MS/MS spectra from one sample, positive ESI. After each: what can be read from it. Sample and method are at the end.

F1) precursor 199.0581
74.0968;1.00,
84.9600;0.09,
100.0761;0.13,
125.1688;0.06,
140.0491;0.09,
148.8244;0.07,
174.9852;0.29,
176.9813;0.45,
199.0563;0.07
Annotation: Not annotated. RT = 0.9 min

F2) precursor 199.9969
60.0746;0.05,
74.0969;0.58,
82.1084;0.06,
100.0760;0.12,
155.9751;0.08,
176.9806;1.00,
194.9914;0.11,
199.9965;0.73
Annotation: No annotation. RT = 1.0 min

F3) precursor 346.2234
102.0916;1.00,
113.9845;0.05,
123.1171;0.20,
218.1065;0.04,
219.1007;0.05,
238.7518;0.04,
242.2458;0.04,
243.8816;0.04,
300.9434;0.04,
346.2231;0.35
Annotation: Ion formula probably C17H32NO6+. This scan alone may not settle the call. RT = 1.0 min.
Fragment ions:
- 102.0916 C5H12NO+
- 123.1171 C9H15+
- 346.2231 C17H32NO6+ precursor

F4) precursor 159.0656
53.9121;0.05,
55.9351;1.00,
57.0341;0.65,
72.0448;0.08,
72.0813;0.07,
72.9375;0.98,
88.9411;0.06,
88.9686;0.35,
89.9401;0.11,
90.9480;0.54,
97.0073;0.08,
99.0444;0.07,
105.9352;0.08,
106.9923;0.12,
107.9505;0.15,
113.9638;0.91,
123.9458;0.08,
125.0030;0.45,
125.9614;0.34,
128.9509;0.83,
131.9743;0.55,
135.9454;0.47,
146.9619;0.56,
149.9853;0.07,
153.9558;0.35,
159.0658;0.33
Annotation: Ion formula probably C7H11O4+. This scan alone may not settle the call. Some main peaks are unassigned, so the spectrum may be mixed. RT = 1.1 min

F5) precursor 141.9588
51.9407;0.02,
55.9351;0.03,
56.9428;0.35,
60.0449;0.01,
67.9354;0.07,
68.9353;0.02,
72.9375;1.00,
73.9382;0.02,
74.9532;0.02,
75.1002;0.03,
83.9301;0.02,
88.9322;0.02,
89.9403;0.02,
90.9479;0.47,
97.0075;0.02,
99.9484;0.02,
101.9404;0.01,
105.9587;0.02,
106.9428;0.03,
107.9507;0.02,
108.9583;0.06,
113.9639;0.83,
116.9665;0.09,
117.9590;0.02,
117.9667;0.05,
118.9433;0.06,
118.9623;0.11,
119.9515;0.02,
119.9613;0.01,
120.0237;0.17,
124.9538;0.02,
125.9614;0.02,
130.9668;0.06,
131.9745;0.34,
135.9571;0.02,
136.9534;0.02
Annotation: Reads as inorganic or metal-containing ion. RT = 1.1 min

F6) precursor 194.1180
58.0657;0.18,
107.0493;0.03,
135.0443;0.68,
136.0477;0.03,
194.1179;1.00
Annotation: Tentatively (4-carboxyphenyl)methyl-trimethylazanium, C[N+](C)(C)Cc1ccc(C(=O)O)cc1 (C11H16NO2, [M]+). RT = 1.1 min.
Fragment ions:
- 58.0657 C3H8N+ (loss of C8H8O2)
- 135.0443 C8H7O2+ (loss of C3H9N)
- 194.1179 C11H16NO2+ precursor
Possible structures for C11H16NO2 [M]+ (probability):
- (4-carboxyphenyl)methyl-trimethylazanium, C[N+](C)(C)Cc1ccc(C(=O)O)cc1 58%
- (3-carboxyphenyl)methyl-trimethylazanium, C[N+](C)(C)Cc1cccc(C(=O)O)c1 6%
- something else 36%

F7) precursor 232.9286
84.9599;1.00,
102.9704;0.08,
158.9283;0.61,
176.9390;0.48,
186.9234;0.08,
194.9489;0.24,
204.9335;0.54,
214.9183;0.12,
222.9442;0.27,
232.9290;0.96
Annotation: Reads as inorganic or metal-containing ion. RT = 1.1 min

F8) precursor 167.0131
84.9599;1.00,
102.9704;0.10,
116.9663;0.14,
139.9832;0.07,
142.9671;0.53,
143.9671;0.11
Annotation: Reads as inorganic or metal-containing ion. This scan alone may not settle the call. RT = 1.1 min

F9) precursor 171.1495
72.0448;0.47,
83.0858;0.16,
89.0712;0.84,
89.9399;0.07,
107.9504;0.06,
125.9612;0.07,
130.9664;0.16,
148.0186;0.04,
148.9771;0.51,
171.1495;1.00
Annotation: Tentatively 3-Cyclohexyl-1,1-dimethylurea, CN(C)C(=O)NC1CCCCC1 (C9H18N2O, [M+H]+). RT = 1.1 min.
Fragment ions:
- 72.0448 C3H6NO+ (loss of C6H13N)
- 83.0858 C6H11+ (loss of C3H8N2O)
- 89.0712 C3H9N2O+ (loss of C6H10)
- 171.1495 C9H19N2O+ precursor
Possible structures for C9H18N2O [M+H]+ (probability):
- 3-Cyclohexyl-1,1-dimethylurea, CN(C)C(=O)NC1CCCCC1 59%
- something else 41%

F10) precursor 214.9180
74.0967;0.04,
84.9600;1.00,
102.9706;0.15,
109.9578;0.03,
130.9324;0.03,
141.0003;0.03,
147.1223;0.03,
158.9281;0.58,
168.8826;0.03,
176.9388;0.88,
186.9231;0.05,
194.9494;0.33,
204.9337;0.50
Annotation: Reads as inorganic or metal-containing ion. RT = 1.2 min

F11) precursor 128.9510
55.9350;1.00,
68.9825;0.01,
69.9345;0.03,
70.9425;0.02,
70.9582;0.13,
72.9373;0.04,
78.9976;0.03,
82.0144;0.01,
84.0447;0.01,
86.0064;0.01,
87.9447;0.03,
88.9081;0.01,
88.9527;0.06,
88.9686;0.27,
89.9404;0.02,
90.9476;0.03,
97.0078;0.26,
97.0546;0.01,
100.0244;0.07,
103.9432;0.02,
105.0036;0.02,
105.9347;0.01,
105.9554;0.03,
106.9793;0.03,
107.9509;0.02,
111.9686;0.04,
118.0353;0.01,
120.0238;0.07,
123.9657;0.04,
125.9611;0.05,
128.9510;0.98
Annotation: Reads as inorganic or metal-containing ion. RT = 1.2 min

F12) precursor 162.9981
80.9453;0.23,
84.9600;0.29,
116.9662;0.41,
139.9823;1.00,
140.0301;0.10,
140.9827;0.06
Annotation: Reads as inorganic or metal-containing ion. RT = 1.2 min

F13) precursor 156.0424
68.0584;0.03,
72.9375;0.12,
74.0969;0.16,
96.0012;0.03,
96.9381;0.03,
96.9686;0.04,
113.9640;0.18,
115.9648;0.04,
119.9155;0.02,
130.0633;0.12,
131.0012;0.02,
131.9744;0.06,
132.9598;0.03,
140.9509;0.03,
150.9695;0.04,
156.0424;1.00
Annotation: Losses from the precursor: C3H9N to 96.9686. RT = 1.2 min

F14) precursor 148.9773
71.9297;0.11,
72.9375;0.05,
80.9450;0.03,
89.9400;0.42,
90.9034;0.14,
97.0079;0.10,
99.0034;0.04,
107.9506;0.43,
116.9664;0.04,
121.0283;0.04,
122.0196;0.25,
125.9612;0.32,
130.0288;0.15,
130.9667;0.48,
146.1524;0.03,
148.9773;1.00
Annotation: Reads as inorganic or metal-containing ion. RT = 1.4 min

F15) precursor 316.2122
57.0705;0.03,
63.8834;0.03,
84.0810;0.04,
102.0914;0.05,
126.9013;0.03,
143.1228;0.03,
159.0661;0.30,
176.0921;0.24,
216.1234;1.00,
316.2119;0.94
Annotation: Tentatively COC(=O)CCC(=O)OCCN1C(C)(C)CC(O)CC1(C)C (C16H29NO5, [M+H]+). RT = 1.4 min.
Fragment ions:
- 102.0914 C5H12NO+
- 159.0661 C7H11O4+ (loss of C9H19NO)
- 176.0921 C7H14NO4+ (loss of C9H16O)
- 216.1234 C10H18NO4+ (loss of C6H12O)
- 316.2119 C16H30NO5+ precursor
Possible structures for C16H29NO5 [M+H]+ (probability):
- COC(=O)CCC(=O)OCCN1C(C)(C)CC(O)CC1(C)C 64%
- C=C(CC(=O)OC)OOCCN1C(C)(C)CC(O)CC1(C)C 6%
- COC(=O)CCC(=O)OCCN1C(C)(C)CCC(O)C1(C)C 3%
- something else 27%

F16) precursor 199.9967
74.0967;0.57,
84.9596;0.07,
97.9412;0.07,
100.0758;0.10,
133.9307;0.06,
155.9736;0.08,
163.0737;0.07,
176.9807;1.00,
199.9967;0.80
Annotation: Unassigned. RT = 1.5 min

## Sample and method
Instrument: Q Exactive
Sample: run type: blank
Title: SEED - Saliva Dataset
